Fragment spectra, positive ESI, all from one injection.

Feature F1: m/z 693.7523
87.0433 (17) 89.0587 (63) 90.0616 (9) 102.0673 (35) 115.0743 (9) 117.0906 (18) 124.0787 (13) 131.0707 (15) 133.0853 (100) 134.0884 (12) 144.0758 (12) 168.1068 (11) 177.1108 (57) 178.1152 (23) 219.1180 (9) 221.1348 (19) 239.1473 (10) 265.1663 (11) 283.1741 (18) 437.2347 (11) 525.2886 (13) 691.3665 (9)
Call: By mass alone: 144.0758 C5H10N3O2+, 131.0707 C6H11O3+, 89.0587 C4H9O2+, 87.0433 C4H7O2+. Possible markers: 89.0587 (polyethylene glycol unit). Retention 4.5 min.

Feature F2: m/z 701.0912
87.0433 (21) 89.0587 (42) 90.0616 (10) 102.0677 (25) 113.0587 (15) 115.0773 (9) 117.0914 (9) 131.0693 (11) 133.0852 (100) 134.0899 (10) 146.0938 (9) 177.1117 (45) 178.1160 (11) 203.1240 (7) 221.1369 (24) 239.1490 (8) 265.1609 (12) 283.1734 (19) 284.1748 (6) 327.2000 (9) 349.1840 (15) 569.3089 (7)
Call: By mass alone: 117.0914 C6H13O2+, 89.0587 C4H9O2+, 87.0433 C4H7O2+. Possible markers: 89.0587 (polyethylene glycol unit). Retention 4.5 min.

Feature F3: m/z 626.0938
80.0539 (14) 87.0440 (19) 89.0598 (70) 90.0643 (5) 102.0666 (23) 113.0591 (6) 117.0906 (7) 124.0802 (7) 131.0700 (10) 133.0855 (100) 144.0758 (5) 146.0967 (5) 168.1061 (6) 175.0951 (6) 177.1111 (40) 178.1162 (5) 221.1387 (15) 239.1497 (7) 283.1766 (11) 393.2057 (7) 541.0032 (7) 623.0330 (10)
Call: By mass alone: 146.0967 C10H12N+, 144.0758 C5H10N3O2+, 89.0598 C4H9O2+, 87.0440 C4H7O2+. Possible markers: 89.0598 (polyethylene glycol unit). Retention 4.5 min.

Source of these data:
Source: Homo sapiens
Acquired on: maXis
Preparation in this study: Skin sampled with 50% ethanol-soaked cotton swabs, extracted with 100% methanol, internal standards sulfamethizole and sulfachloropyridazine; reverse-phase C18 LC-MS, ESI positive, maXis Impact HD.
This injection: method: reverse phase C18, ESI positive, maXis Impact HD; treatment: immunosuppressant therapy after organ transplant; side: Right; extract: methanol 100%; material: face skin swab; time: clinic visit; clinical group: transplant recipients, chronic illness
Title: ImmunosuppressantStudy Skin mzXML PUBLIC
